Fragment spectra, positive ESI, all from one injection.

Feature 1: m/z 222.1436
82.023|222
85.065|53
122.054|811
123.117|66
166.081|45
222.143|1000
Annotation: Tentative composition C11H23ClNO+. The selected precursor is its M+2 isotope peak. Elutes at 0.5 min.

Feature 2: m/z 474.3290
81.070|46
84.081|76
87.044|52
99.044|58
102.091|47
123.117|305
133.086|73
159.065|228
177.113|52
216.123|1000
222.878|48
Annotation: Low-mass fragments fit 159.065 C7H11O4+, 133.086 C6H13O3+, 123.117 C9H15+, 99.044 C5H7O2+, 87.044 C4H7O2+, 84.081 C5H10N+. Elutes at 2.3 min.

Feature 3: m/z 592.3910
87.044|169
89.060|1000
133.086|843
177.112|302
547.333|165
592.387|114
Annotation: Fragment formulas: 177.112 C8H17O4+, 133.086 C6H13O3+, 89.060 C4H9O2+, 87.044 C4H7O2+. Ion C26H58NO13+, likely [M+NH4]+ of C26H54O13; structure open. Class: Organooxygen compounds. Elutes at 2.4 min.
Possible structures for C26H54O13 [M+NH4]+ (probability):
  CCOCCOCCOCCOCCOCCOCCOCCOCCOCCOCCOCCOCCO (0.43)
  OCCOCCOCCOCCOCCOCCCCOCCOCCOCCOCCOCCOCCO (0.05)
  none of these (0.52)

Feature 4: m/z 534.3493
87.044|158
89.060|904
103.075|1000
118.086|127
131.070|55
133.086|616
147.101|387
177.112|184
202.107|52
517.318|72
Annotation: [M+NH4]+ of C23H48O12, probably COCCOCCOCCOCCOCCOCCOCCOCCOCCOCCOCCO. Elutes at 2.6 min.
Possible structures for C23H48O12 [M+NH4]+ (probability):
  COCCOCCOCCOCCOCCOCCOCCOCCOCCOCCOCCO (0.77)
  none of these (0.23)

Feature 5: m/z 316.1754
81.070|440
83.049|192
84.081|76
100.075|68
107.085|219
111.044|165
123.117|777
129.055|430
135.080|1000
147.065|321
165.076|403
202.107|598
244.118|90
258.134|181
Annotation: Tentative composition C15H26NO6+. Elutes at 2.7 min.

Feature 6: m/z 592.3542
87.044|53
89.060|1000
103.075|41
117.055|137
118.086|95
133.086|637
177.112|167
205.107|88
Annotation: Fragments: 133.086 C6H13O3+, 89.060 C4H9O2+. Ion C25H54NO14+, likely [M+NH4]+ of C25H50O14; structure open. Elutes at 2.7 min.
Possible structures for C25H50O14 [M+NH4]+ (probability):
  O=C(O)CCOCCOCCOCCOCCOCCOCCOCCOCCOCCOCCOCCO (0.13)
  O=COCCOCCOCCOCCOCCOCCOCCOCCOCCOCCOCCOCCO (in silico) (0.12)
  COC(=O)COCCOCCOCCOCCOCCOCCOCCOCCOCCOCCOCCO (0.09)
  none of these (0.66)

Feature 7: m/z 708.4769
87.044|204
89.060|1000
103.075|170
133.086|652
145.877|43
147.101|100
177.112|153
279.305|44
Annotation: Main product ions: 133.086 C6H13O3+, 89.060 C4H9O2+, 87.044 C4H7O2+. Ion C32H70NO15+, likely [M+NH4]+ of C32H66O15; structure open. Class: Organooxygen compounds. Elutes at 3.2 min.

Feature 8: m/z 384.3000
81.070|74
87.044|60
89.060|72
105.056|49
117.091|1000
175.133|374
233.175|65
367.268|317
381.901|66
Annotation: Low-mass fragments fit 117.091 C6H13O2+, 89.060 C4H9O2+, 87.044 C4H7O2+, 81.070 C6H9+. Elutes at 3.2 min.

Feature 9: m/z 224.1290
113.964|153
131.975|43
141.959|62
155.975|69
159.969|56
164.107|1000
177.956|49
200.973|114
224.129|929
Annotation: Tentative composition C12H18NO3+. Elutes at 3.7 min.

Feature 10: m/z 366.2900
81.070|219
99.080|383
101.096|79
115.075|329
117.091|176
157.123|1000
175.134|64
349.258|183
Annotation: Low-mass fragments fit 157.123 C9H17O2+, 117.091 C6H13O2+, 115.075 C6H11O2+, 101.096 C6H13O+, 99.080 C6H11O+, 81.070 C6H9+. Elutes at 4.1 min.

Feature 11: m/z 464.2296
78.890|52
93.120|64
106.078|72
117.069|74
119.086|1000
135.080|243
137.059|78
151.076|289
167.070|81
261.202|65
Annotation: Tentative composition C24H34NO8+. Elutes at 4.1 min.

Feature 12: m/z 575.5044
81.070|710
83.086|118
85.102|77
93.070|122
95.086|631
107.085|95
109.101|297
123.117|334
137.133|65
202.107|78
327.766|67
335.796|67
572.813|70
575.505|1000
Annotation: Tentative composition C37H67O4+. The call may need more than this one scan. Elutes at 4.4 min.

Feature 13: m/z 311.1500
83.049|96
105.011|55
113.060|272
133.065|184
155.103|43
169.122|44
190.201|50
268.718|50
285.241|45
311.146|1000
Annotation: Ranked ion formulas (unconfirmed): C17H19N4O2+ 0.27. Low-mass fragments fit 169.122 C10H17O2+, 113.060 C6H9O2+, 83.049 C5H7O+. Elutes at 4.5 min.

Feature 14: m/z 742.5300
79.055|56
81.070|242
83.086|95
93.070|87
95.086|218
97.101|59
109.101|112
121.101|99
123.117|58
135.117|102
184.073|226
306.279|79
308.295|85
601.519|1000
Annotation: Low-mass fragments fit 135.117 C10H15+, 121.101 C9H13+, 109.101 C8H13+, 97.101 C7H13+, 95.086 C7H11+, 93.070 C7H9+, 83.086 C6H11+, 81.070 C6H9+. Elutes at 5.2 min.

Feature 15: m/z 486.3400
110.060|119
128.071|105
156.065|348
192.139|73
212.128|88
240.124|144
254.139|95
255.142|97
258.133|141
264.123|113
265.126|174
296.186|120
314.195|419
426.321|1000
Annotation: Fragments: 426.321 C24H44NO5+, 314.195 C16H28NO5+, 156.065 C7H10NO3+. Ion C26H48NO7+, likely [M+H]+ of C26H47NO7; structure open. Elutes at 5.6 min.

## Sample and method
Instrument: Q-Exactive
Run type: blank
Data set: Corn Time Laps II
